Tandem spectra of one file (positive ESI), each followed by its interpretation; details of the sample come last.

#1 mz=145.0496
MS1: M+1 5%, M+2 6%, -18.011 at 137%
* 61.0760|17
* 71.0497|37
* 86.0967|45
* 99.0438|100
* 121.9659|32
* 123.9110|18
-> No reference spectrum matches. No formula scored well. Losses from the precursor: CH2O2 to 99.0438, C2H2O3 to 71.0497. By mass alone: 99.0438 C5H7O2+, 71.0497 C4H7O+. Eluted at 317 s. CE 30.

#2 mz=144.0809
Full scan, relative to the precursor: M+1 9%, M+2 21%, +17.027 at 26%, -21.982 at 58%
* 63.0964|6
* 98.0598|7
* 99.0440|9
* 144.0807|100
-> Ion formula probably C10H10N+. Eluted at 293 s. CE 30.

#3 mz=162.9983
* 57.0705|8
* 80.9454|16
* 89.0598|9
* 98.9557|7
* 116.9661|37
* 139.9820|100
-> Reads as inorganic or metal-containing ion. Estimated probability 0.80. The spectrum may be mixed. Eluted at 334 s. CE 30.

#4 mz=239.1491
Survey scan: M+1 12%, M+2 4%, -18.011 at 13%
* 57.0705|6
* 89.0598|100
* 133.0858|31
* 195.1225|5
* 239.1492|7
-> [M+H]+ of C10H22O6, probably pentaethylene glycol, OCCOCCOCCOCCOCCO. Class: Organooxygen compounds. Estimated probability 0.88. Eluted at 321 s. CE 30.
Chance of each structure for C10H22O6 [M+H]+: pentaethylene glycol, OCCOCCOCCOCCOCCO, p=88%; not listed, p=12%
Fragment ions: 57.0705 = C4H9+; 89.0598 = C4H9O2+ (*CCOCCO); 195.1225 = C8H19O5+ (C2H4O lost); 239.1492 = C10H23O6+ (precursor)

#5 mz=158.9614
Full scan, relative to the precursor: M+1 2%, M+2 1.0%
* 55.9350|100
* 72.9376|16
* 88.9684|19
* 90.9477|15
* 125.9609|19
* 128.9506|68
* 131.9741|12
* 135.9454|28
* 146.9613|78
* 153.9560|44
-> Reads as inorganic or metal-containing ion. Estimated probability 0.80. Eluted at 291 s. CE 30.

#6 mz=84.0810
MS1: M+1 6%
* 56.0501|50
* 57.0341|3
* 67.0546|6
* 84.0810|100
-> C5H10N+; most likely C5H9N as [M+H]+. No structure assigned. Estimated probability 0.70. Eluted at 324 s. CE 30.
Chance of each structure for C5H9N [M+H]+: Pentanenitrile, CCCCC#N, p=24%; 2-methyl-3-methylideneazetidine, C=C1CNC1C, p=4%; not listed, p=72%
Fragment ions: 56.0501 = C3H6N+ (C2H4 lost); 67.0546 = C5H7+ (NH3 lost); 84.0810 = C5H10N+ (precursor)

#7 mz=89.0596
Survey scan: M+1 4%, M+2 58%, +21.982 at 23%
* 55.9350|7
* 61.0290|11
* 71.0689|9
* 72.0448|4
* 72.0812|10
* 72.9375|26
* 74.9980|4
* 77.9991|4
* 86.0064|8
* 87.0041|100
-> Composition C4H9O2+; not identified further. May be an in-source fragment. Some main peaks are unassigned, so the spectrum may be mixed. Eluted at 297 s. CE 30.

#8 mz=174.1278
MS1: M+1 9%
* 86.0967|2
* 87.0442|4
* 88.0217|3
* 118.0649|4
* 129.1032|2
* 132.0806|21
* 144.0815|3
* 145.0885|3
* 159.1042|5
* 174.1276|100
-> Tentatively 2,2,4-Trimethyl-1,2-dihydroquinoline, CC1=CC(C)(C)Nc2ccccc21 (C12H15N, [M+H]+). Class: Quinolines and derivatives. Estimated probability 0.64. Eluted at 335 s. CE 30.
Chance of each structure for C12H15N [M+H]+: 2,2,4-Trimethyl-1,2-dihydroquinoline, CC1=CC(C)(C)Nc2ccccc21, p=64%; not listed, p=36%
Fragment ions: 86.0967 = C5H12N+ (C7H4 lost); 118.0649 = C8H8N+ (C4H8 lost); 132.0806 = C9H10N+ (C3H6 lost); 144.0815 = C10H10N+ (C2H6 lost); 145.0885 = C10H11N+•; 159.1042 = C11H13N+•; 174.1276 = C12H16N+ (precursor)

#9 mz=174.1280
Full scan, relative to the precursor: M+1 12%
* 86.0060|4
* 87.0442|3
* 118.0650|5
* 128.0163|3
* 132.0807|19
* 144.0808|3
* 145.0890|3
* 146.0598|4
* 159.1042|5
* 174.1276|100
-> Tentatively 2,2,4-Trimethyl-1,2-dihydroquinoline, CC1=CC(C)(C)Nc2ccccc21 (C12H15N, [M+H]+). Class: Quinolines and derivatives. Estimated probability 0.62. Eluted at 288 s. CE 30.
Chance of each structure for C12H15N [M+H]+: 2,2,4-Trimethyl-1,2-dihydroquinoline, CC1=CC(C)(C)Nc2ccccc21, p=62%; not listed, p=38%
Fragment ions: 118.0650 = C8H8N+ (C4H8 lost); 132.0807 = C9H10N+ (C3H6 lost); 144.0808 = C10H10N+ (C2H6 lost); 145.0890 = C10H11N+•; 159.1042 = C11H13N+•; 174.1276 = C12H16N+ (precursor)

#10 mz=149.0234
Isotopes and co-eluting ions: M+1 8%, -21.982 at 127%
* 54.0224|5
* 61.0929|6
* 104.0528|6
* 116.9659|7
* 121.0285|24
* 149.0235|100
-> Ion formula probably C8H5O3+. May be an in-source fragment. Estimated probability 0.89. Eluted at 289 s. CE 30.
Fragment ions: 121.0285 = C7H5O2+ (CO lost); 149.0235 = C8H5O3+ (precursor)

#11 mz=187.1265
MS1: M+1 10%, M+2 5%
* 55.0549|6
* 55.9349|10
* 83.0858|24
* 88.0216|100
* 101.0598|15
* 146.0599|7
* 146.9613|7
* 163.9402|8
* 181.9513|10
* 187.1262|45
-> [M+H]+ of C9H18N2S; a weak lead is 3-cyclohexyl-1,1-dimethylthiourea, CN(C)C(=S)NC1CCCCC1 or something close to it. Estimated probability 0.52. Eluted at 326 s. CE 30.
Chance of each structure for C9H18N2S [M+H]+: 3-cyclohexyl-1,1-dimethylthiourea, CN(C)C(=S)NC1CCCCC1, p=46%; not listed, p=54%
Fragment ions: 55.0549 = C4H7+; 83.0858 = C6H11+; 88.0216 = C3H6NS+ (C6H13N lost); 187.1262 = C9H19N2S+ (precursor)

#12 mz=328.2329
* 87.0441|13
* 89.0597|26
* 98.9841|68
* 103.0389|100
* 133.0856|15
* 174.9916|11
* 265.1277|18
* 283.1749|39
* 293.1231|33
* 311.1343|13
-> Ion formula probably C14H34NO7+. The call may need more than this one scan. Estimated probability 0.57. The spectrum may be mixed. Eluted at 290 s. CE 30.
Chance of each structure for C14H30O7 [M+NH4]+: CCC(CO)(CO)COCCOCCOCCOCCO, p=22%; not listed, p=78%
Fragment ions: 87.0441 = C4H7O2+; 89.0597 = C4H9O2+; 103.0389 = C4H7O3+; 283.1749 = C12H27O7+ (C2H7N lost)

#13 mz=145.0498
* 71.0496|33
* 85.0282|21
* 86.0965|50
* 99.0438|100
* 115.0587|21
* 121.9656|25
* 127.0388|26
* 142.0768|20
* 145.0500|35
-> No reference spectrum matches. No formula scored well. Losses from the precursor: CH2O2 to 99.0438, C2H2O3 to 71.0496. By mass alone: 127.0388 C6H7O3+, 99.0438 C5H7O2+, 85.0282 C4H5O2+, 71.0496 C4H7O+. The spectrum may be mixed. Eluted at 285 s. CE 30.

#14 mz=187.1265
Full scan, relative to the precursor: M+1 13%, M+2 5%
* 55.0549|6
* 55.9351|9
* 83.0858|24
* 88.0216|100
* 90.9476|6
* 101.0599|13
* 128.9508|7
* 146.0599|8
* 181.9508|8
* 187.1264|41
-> [M+H]+ of C9H18N2S; a weak lead is 3-cyclohexyl-1,1-dimethylthiourea, CN(C)C(=S)NC1CCCCC1 or something close to it. Estimated probability 0.52. Eluted at 311 s. CE 30.
Chance of each structure for C9H18N2S [M+H]+: 3-cyclohexyl-1,1-dimethylthiourea, CN(C)C(=S)NC1CCCCC1, p=46%; not listed, p=54%
Fragment ions: 55.0549 = C4H7+; 83.0858 = C6H11+; 88.0216 = C3H6NS+ (C6H13N lost); 187.1264 = C9H19N2S+ (precursor)

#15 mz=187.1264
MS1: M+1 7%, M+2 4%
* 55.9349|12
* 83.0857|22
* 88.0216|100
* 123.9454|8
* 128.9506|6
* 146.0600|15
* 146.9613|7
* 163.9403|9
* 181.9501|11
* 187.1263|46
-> [M+H]+ of C9H18N2S; a weak lead is 3-cyclohexyl-1,1-dimethylthiourea, CN(C)C(=S)NC1CCCCC1 or something close to it. Estimated probability 0.52. Eluted at 295 s. CE 30.
Chance of each structure for C9H18N2S [M+H]+: 3-cyclohexyl-1,1-dimethylthiourea, CN(C)C(=S)NC1CCCCC1, p=46%; not listed, p=54%
Fragment ions: 83.0857 = C6H11+; 88.0216 = C3H6NS+ (C6H13N lost); 187.1263 = C9H19N2S+ (precursor)

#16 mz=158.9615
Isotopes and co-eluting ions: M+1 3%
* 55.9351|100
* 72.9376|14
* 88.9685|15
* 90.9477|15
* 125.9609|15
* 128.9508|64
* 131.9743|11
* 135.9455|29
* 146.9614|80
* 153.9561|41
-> Reads as inorganic or metal-containing ion. Estimated probability 0.80. Eluted at 322 s. CE 30.

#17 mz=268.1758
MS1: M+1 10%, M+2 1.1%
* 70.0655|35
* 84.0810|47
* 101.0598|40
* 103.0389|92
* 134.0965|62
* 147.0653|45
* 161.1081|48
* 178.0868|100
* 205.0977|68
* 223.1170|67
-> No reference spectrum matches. No formula scored well. Losses from the precursor: C2H7N to 223.1170. Eluted at 283 s. CE 30.

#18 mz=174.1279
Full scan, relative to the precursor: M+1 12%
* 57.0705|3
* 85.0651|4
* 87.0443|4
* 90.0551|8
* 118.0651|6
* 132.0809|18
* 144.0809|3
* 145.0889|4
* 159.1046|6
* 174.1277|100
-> Tentatively 2,2,4-Trimethyl-1,2-dihydroquinoline, CC1=CC(C)(C)Nc2ccccc21 (C12H15N, [M+H]+). Estimated probability 0.62. Eluted at 319 s. CE 30.
Chance of each structure for C12H15N [M+H]+: 2,2,4-Trimethyl-1,2-dihydroquinoline, CC1=CC(C)(C)Nc2ccccc21, p=62%; not listed, p=38%
Fragment ions: 57.0705 = C4H9+; 118.0651 = C8H8N+ (C4H8 lost); 132.0809 = C9H10N+ (C3H6 lost); 144.0809 = C10H10N+ (C2H6 lost); 145.0889 = C10H11N+•; 159.1046 = C11H13N+•; 174.1277 = C12H16N+ (precursor)

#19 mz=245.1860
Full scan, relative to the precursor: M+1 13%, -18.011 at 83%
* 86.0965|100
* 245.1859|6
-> [M+H]+ of C12H24N2O3; a weak lead is H-Leu-Ile-OH, CCC(C)C(NC(=O)C(N)CC(C)C)C(=O)O or something close to it. Class: Carboxylic acids and derivatives. Estimated probability 0.52. Eluted at 312 s. CE 30.
Chance of each structure for C12H24N2O3 [M+H]+: Isoleucylisoleucine, CCC(C)C(N)C(=O)NC(C(=O)O)C(C)CC, p=6%; Leucylleucine, CC(C)CC(N)C(=O)NC(CC(C)C)C(=O)O, p=5%; H-Leu-Ile-OH, CCC(C)C(NC(=O)C(N)CC(C)C)C(=O)O, p=5%; H-Ile-Leu-OH, CCC(C)C(N)C(=O)NC(CC(C)C)C(=O)O, p=4%; not listed, p=80%
Fragment ions: 86.0965 = C5H12N+; 245.1859 = C12H25N2O3+ (precursor)

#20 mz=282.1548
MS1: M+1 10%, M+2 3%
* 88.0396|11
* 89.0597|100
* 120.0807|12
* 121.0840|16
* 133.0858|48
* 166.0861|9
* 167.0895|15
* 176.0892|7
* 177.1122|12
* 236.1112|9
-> C11H24NO7+; most likely C11H23NO7 as [M+H]+. No structure assigned. Estimated probability 0.70. Eluted at 280 s. CE 30.
Chance of each structure for C11H23NO7 [M+H]+: NC(=O)OCCOCCOCCOCCOCCO, p=18%; not listed, p=82%
Fragment ions: 88.0396 = C3H6NO2+; 89.0597 = C4H9O2+; 120.0807 = C8H10N+; 166.0861 = C9H12NO2+; 177.1122 = C8H17O4+

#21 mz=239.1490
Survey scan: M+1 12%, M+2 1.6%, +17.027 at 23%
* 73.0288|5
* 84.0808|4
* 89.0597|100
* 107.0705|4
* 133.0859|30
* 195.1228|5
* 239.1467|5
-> [M+H]+ of C10H22O6, probably pentaethylene glycol, OCCOCCOCCOCCOCCO. Class: Organooxygen compounds. Estimated probability 0.88. Eluted at 280 s. CE 30.
Chance of each structure for C10H22O6 [M+H]+: pentaethylene glycol, OCCOCCOCCOCCOCCO, p=88%; not listed, p=12%
Fragment ions: 73.0288 = C3H5O2+; 89.0597 = C4H9O2+ (*CCOCCO); 107.0705 = C4H11O3+ (*OCCOCCO); 195.1228 = C8H19O5+ (C2H4O lost); 239.1467 = C10H23O6+ (precursor)

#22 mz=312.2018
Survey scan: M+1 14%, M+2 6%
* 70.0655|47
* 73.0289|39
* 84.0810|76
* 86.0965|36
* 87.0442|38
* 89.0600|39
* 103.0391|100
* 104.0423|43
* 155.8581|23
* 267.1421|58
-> Ion formula probably C13H30NO7+. The call may need more than this one scan. Estimated probability 0.83. Eluted at 312 s. CE 30.
Fragment ions: 73.0289 = C3H5O2+; 87.0442 = C4H7O2+; 89.0600 = C4H9O2+; 103.0391 = C4H7O3+

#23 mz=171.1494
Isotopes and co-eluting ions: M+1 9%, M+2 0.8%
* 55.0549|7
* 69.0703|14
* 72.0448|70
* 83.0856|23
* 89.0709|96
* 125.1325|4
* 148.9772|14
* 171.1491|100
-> C9H19N2O+; most likely C9H18N2O as [M+H]+. No structure assigned. Estimated probability 0.89. Eluted at 286 s. CE 30.
Chance of each structure for C9H18N2O [M+H]+: 3-Cyclohexyl-1,1-dimethylurea, CN(C)C(=O)NC1CCCCC1, p=28%; not listed, p=72%
Fragment ions: 55.0549 = C4H7+; 69.0703 = C5H9+; 72.0448 = C3H6NO+ (C6H13N lost); 83.0856 = C6H11+ (C3H8N2O lost); 89.0709 = C3H9N2O+ (C6H10 lost); 171.1491 = C9H19N2O+ (precursor)

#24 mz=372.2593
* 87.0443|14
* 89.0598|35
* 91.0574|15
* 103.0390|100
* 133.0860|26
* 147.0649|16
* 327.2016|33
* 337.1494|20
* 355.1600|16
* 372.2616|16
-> C16H38NO8+; most likely C16H34O8 as [M+NH4]+. No structure assigned. Estimated probability 0.79. The spectrum may be mixed. Eluted at 320 s. CE 30.
Chance of each structure for C16H34O8 [M+NH4]+: CCOCCOCCOCCOCCOCCOCCOCCO, p=13%; not listed, p=87%
Fragment ions: 87.0443 = C4H7O2+; 89.0598 = C4H9O2+; 103.0390 = C4H7O3+; 147.0649 = C6H11O4+; 327.2016 = C14H31O8+ (C2H7N lost); 372.2616 = C16H38NO8+ (precursor)

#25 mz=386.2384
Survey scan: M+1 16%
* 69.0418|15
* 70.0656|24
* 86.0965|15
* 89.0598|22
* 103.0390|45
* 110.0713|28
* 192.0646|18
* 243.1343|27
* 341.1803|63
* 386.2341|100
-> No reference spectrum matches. No formula scored well. Losses from the precursor: C2H7N to 341.1803. By mass alone: 110.0713 C5H8N3+, 103.0390 C4H7O3+, 89.0598 C4H9O2+, 86.0965 C5H12N+, 70.0656 C4H8N+. Often a marker: 110.0713 (histidine immonium), 89.0598 (polyethylene glycol unit), 86.0965 (leucine or isoleucine immonium); isomers are possible. Eluted at 293 s. CE 30.

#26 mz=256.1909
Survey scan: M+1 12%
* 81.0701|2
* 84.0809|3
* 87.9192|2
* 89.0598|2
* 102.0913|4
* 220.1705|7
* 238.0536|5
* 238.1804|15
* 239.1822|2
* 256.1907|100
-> Ion formula probably C14H26NO3+. Estimated probability 0.87. Eluted at 320 s. CE 30.
Fragment ions: 81.0701 = C6H9+; 84.0809 = C5H10N+; 102.0913 = C5H12NO+; 220.1705 = C14H22NO+ (2 H2O lost); 238.1804 = C14H24NO2+ (H2O lost); 256.1907 = C14H26NO3+ (precursor)

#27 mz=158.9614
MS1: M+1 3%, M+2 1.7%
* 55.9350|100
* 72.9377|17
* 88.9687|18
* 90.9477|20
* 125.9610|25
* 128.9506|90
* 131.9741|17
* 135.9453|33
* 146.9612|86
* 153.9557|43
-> Reads as inorganic or metal-containing ion. Estimated probability 0.80. Eluted at 307 s. CE 30.

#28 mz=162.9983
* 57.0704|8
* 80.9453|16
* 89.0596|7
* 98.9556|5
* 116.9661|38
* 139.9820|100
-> Reads as inorganic or metal-containing ion. Estimated probability 0.80. The spectrum may be mixed. Eluted at 303 s. CE 30.

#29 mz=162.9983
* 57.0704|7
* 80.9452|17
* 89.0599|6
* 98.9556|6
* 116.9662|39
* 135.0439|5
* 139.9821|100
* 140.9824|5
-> Reads as inorganic or metal-containing ion. Estimated probability 0.80. The spectrum may be mixed. Eluted at 319 s. CE 30.

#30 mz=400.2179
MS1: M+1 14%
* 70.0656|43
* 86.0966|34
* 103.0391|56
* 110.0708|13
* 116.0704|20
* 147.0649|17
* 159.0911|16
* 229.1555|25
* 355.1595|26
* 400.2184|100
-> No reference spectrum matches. No formula scored well. Losses from the precursor: C2H7N to 355.1595. By mass alone: 159.0911 C10H11N2+, 116.0704 C5H10NO2+, 110.0708 C5H8N3+, 103.0391 C4H7O3+, 86.0966 C5H12N+, 70.0656 C4H8N+. Often a marker: 159.0911 (tryptophan immonium), 110.0708 (histidine immonium), 86.0966 (leucine or isoleucine immonium); isomers are possible. Eluted at 320 s. CE 30.

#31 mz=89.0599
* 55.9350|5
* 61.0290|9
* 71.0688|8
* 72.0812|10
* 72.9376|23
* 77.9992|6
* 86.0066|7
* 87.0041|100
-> Composition C4H9O2+; not identified further. A better scan would help confirm this. Some main peaks are unassigned, so the spectrum may be mixed. The spectrum may be mixed. Eluted at 328 s. CE 30.

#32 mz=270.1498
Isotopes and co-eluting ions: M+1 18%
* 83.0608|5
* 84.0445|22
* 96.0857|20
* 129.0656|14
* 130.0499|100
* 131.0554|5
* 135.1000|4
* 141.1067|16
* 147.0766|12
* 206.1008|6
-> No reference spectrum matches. No formula scored well. Losses from the precursor: C5H7NO3 to 141.1067. By mass alone: 84.0445 C4H6NO+, 83.0608 C4H7N2+. Often a marker: 84.0445 (glutamate or glutamine fragment); isomers are possible. Eluted at 323 s. CE 30.

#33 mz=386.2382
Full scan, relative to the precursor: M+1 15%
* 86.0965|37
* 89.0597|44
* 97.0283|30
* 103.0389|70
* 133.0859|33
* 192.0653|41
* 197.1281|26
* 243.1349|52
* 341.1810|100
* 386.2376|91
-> Composition C16H36NO9+; not identified further. A better scan would help confirm this. Estimated probability 0.95. Eluted at 309 s. CE 30.
Fragment ions: 89.0597 = C4H9O2+; 97.0283 = C5H5O2+; 103.0389 = C4H7O3+; 192.0653 = C10H10NO3+; 341.1810 = C14H29O9+ (C2H7N lost); 386.2376 = C16H36NO9+ (precursor)

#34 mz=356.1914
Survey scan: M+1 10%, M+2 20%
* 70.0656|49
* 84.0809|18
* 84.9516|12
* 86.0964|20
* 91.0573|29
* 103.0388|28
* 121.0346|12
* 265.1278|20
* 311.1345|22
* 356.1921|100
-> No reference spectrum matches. No formula scored well. Losses from the precursor: C2H7N to 311.1345, C3H9NO2 to 265.1278. By mass alone: 103.0388 C4H7O3+, 86.0964 C5H12N+, 84.0809 C5H10N+, 70.0656 C4H8N+. Often a marker: 86.0964 (leucine or isoleucine immonium), 84.0809 (lysine or pipecolate immonium), 70.0656 (proline immonium); isomers are possible. Eluted at 280 s. CE 30.

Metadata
MS platform: Thermo Scientific Q Exactive Plus
